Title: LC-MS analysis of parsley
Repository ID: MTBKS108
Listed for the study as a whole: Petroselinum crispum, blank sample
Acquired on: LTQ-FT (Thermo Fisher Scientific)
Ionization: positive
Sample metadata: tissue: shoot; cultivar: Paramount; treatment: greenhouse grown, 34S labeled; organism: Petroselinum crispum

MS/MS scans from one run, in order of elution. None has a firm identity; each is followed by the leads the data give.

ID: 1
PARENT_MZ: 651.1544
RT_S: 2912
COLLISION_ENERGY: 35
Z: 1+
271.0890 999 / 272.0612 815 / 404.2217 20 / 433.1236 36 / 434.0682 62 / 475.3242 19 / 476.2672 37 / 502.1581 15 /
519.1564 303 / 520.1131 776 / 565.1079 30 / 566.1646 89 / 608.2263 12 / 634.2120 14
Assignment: Composition C29H31O17+; not identified further. This scan alone may not settle the call. Some main peaks are unassigned, so the spectrum may be mixed.

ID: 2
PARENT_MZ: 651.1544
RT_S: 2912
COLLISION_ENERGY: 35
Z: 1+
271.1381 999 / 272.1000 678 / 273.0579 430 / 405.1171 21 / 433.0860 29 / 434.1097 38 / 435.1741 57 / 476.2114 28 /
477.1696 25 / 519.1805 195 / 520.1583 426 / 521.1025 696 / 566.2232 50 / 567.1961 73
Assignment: Composition C29H31O17+; not identified further. This scan alone may not settle the call.

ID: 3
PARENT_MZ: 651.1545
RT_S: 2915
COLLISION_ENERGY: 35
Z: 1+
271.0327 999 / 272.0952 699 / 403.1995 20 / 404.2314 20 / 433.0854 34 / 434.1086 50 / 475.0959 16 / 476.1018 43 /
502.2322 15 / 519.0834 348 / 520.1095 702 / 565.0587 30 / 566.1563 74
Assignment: Composition C29H31O17+; not identified further. This scan alone may not settle the call. Some main peaks are unassigned, so the spectrum may be mixed.

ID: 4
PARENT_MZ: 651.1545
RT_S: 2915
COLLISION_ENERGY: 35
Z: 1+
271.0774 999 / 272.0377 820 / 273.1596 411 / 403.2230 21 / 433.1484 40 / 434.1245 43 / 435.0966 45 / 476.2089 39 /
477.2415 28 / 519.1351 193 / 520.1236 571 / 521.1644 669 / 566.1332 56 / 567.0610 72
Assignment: Composition C29H31O17+; not identified further. This scan alone may not settle the call. Confidence 0.98.
Peak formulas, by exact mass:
  m/z 435.0966 C13H23O16+
  m/z 519.1351 C21H27O15+ loss of C8H4O2
  m/z 520.1236 C24H24O13+•
  m/z 521.1644 C25H29O12+ loss of C4H2O5
  m/z 567.0610 C23H19O17+ loss of C6H12

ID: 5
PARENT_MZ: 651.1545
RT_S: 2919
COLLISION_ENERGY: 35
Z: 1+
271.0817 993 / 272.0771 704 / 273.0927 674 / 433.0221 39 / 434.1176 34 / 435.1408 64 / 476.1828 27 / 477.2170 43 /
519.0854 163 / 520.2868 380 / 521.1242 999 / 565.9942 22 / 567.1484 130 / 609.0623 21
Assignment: Composition C29H31O17+; not identified further. This scan alone may not settle the call.

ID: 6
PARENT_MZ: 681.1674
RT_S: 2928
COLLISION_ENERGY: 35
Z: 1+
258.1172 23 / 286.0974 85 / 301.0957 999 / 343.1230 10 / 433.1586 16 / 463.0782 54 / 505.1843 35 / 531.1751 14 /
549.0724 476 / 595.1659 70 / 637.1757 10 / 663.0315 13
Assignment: Ion formula probably C30H33O18+. This scan alone may not settle the call. Some main peaks are unassigned, so the spectrum may be mixed.

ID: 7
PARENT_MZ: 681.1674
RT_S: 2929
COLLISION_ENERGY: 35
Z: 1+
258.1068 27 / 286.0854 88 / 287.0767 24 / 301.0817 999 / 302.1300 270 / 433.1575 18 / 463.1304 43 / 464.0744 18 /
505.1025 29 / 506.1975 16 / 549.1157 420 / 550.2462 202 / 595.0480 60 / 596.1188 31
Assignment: Ion formula probably C30H33O18+. This scan alone may not settle the call. Some main peaks are unassigned, so the spectrum may be mixed.

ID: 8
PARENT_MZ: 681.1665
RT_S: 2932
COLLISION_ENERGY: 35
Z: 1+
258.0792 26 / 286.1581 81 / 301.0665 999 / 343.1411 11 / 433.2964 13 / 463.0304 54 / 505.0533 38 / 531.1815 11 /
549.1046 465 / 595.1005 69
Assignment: Ion formula probably C30H33O18+. This scan alone may not settle the call.

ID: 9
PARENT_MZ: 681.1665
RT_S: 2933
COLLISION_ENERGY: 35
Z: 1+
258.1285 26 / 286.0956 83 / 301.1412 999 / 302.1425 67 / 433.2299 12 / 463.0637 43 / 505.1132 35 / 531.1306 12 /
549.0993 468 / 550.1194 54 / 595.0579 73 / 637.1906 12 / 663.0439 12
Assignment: Ion formula probably C30H33O18+. This scan alone may not settle the call.

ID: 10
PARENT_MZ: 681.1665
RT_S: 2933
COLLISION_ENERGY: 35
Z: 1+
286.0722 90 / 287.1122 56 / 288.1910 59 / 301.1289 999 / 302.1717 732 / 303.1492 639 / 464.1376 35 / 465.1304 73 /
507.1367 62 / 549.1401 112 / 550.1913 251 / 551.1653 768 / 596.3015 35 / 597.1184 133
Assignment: Ion formula probably C30H33O18+. This scan alone may not settle the call.

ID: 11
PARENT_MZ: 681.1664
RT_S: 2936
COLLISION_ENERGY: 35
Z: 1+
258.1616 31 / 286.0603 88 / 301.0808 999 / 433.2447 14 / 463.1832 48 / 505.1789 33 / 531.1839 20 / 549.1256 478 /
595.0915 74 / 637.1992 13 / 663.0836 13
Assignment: Ion formula probably C30H33O18+. This scan alone may not settle the call. Some main peaks are unassigned, so the spectrum may be mixed.

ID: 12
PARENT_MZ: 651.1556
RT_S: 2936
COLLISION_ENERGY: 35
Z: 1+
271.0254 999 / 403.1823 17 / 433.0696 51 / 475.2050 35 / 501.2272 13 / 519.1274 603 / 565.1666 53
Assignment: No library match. Tentative formulas, best first: C21H37N2O17P2+ (100% of fragment height).

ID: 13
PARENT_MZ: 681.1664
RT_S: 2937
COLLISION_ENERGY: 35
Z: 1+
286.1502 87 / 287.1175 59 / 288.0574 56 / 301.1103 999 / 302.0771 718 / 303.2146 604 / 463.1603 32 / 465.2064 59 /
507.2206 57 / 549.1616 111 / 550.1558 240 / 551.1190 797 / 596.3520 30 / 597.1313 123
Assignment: Ion formula probably C30H33O18+. This scan alone may not settle the call.

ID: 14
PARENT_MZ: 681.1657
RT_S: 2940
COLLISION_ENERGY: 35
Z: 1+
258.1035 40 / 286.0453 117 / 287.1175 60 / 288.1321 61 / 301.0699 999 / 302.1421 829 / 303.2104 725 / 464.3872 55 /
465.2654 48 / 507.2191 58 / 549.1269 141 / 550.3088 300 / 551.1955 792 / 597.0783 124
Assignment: Ion formula probably C30H33O18+. This scan alone may not settle the call. Some main peaks are unassigned, so the spectrum may be mixed.

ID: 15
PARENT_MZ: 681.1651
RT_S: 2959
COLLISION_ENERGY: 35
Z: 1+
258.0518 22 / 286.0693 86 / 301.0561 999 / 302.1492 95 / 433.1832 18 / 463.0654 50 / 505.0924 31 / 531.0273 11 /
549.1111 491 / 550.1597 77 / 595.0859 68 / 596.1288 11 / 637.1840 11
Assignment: C30H33O18+; most likely C30H32O18 as [M+H]+. No structure assigned. This scan alone may not settle the call. Confidence 0.70.
Possible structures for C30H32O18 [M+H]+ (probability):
  Chrysoeriol 7-O-(6''-malonyl-apiosyl-glucoside), COc1cc(-c2cc(=O)c3c(O)cc(OC4OC(COC(=O)CC(=O)O)C(O)C(O)C4OC4OCC(O)(CO)C4O)cc3o2)ccc1O (10%)
  something else (90%)
Peak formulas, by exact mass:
  m/z 301.0561 C12H13O9+
  m/z 549.1111 C21H25O17+ loss of C9H8O

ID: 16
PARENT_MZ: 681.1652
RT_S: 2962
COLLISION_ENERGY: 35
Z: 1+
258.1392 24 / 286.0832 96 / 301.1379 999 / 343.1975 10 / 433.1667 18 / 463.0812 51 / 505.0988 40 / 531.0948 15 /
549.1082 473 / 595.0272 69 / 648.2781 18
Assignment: Ion formula probably C30H33O18+. This scan alone may not settle the call. Some main peaks are unassigned, so the spectrum may be mixed.

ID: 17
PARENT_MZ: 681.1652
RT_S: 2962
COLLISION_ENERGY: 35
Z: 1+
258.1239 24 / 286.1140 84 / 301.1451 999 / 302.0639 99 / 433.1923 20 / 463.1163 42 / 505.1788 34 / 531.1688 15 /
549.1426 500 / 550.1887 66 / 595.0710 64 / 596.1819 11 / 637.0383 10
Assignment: Ion formula probably C30H33O18+. This scan alone may not settle the call.

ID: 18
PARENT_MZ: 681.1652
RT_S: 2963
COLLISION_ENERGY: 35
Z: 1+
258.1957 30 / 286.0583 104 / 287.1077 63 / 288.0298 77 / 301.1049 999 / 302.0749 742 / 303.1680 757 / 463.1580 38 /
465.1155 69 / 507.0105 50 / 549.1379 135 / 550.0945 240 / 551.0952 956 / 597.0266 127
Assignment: Ion formula probably C30H33O18+. This scan alone may not settle the call.

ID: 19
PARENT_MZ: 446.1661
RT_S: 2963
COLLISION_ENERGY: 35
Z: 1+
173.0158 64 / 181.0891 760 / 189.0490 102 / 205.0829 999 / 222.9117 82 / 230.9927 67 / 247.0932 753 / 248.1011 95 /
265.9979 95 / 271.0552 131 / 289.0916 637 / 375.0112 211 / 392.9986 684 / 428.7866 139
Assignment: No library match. Tentative formulas, best first: C16H30N3NaO8P+ (66% of fragment height).

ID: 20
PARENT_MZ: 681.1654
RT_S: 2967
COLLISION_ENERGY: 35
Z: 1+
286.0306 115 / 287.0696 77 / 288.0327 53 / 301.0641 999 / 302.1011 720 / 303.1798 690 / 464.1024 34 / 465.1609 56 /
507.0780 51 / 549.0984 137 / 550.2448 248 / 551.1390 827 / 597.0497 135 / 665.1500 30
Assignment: Ion formula probably C30H33O18+.

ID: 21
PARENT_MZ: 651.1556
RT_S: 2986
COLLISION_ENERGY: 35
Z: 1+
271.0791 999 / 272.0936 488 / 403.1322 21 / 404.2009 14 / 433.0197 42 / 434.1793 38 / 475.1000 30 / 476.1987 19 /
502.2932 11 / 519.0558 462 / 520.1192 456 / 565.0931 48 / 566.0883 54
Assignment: Composition C29H31O17+; not identified further. This scan alone may not settle the call.

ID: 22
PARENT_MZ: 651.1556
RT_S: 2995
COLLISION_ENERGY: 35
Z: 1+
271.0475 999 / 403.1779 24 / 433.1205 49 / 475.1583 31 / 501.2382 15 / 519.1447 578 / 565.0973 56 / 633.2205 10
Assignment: Composition C29H31O17+; not identified further. This scan alone may not settle the call.

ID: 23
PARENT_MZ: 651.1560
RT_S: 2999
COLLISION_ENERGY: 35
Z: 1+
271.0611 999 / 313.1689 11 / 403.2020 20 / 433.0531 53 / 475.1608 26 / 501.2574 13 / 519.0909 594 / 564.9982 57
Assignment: Composition C29H31O17+; not identified further. This scan alone may not settle the call. Confidence 0.98.
Peak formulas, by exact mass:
  m/z 271.0611 C15H11O5+
  m/z 519.0909 C27H19O11+ loss of C2H12O6

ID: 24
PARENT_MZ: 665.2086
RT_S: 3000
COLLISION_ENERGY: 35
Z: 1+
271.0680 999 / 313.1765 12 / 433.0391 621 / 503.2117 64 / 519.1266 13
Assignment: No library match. Tentative formulas, best first: C32H33N4O12+ (100% of fragment height).

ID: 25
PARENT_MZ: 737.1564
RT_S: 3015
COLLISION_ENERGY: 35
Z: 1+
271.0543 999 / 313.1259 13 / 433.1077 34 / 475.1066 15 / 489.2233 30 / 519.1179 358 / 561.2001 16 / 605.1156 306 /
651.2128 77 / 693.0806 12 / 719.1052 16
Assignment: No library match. Tentative formulas, best first: C27H40NaO18P2+ (93% of fragment height). Precursor loses C5H8O4 to 605.1156.

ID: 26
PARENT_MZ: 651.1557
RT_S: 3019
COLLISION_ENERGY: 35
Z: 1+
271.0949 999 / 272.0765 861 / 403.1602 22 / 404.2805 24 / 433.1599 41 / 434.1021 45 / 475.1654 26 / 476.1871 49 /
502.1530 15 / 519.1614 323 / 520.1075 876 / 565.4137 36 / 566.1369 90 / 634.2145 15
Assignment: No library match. Tentative formulas, best first: C21H37N2O17P2+ (91% of fragment height).

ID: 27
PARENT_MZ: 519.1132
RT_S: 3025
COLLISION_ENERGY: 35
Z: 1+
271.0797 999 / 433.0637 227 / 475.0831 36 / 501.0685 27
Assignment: Ion formula probably C24H23O13+. This scan alone may not settle the call.

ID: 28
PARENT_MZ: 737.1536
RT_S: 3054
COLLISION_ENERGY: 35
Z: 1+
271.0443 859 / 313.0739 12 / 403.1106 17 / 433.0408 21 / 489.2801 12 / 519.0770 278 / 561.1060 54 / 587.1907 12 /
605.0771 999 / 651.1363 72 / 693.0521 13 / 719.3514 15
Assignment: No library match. Tentative formulas, best first: C30H34NaO20+ (88% of fragment height). If right, neutral C30H34O20, [M+Na]+. If C30H34NaO20+: fragments: 605.0771 C24H22NaO17+, 561.1060 C20H26NaO17+, 271.0443 C11H11O8+.

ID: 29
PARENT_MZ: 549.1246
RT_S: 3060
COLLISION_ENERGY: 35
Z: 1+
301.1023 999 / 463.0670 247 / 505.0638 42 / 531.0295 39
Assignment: Ion formula probably C25H25O14+. This scan alone may not settle the call. Confidence 0.85.
Possible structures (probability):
  Peonidin 3-(6''-malonyl-glucoside), COc1cc(-c2[o+]c3cc(O)cc(O)c3cc2OC2OC(COC(=O)CC(=O)O)C(O)C(O)C2O)ccc1O as [M]+ (12%)
  Luteolin 4'-methyl ether 7-(6''-malonylglucoside), COc1ccc(-c2cc(=O)c3c(O)cc(OC4OC(COC(=O)CC(=O)O)C(O)C(O)C4O)cc3o2)cc1O as [M+H]+ (4%)
  Chrysoeriol 7-O-(6''-malonyl-glucoside), COc1cc(-c2cc(=O)c3c(O)cc(OC4OC(COC(=O)CC(=O)O)C(O)C(O)C4O)cc3o2)ccc1O as [M+H]+ (4%)
  COc1c(OC2OC(COC(=O)CC(=O)O)C(O)C(O)C2O)cc2occ(-c3ccc(O)cc3)c(=O)c2c1O as [M+H]+ (3%)
  something else (77%)
Peak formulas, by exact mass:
  m/z 301.1023 C24H13+
  m/z 463.0670 C24H15O10+ loss of CH10O4
